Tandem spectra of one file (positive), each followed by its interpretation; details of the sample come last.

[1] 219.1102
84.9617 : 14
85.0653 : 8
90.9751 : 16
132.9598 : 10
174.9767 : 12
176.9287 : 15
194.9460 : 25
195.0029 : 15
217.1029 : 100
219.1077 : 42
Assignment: Best ion formula, uncertain: C10H16N2NaO2+. Another ion of the same compound would help confirm this. Retention time: 1.5 min.

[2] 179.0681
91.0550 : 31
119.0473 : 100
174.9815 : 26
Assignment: Best ion formula, uncertain: C8H12NaO3+. A better scan would help confirm this. Retention time: 2.0 min.
Annotated peaks: 91.0550 C7H7+; 119.0473 C6H8NaO+

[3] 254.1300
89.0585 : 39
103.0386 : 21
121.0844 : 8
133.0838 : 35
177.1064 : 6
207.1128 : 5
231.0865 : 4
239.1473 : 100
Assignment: Formula: undetermined. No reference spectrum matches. Retention time: 2.1 min.

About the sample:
Sample origin: Homo sapiens
MS platform: maXis
Study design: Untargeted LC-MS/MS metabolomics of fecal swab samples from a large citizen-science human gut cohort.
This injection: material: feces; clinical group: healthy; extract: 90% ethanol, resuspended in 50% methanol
Dataset: AmericanGut3K dataset
Tags: Fecal
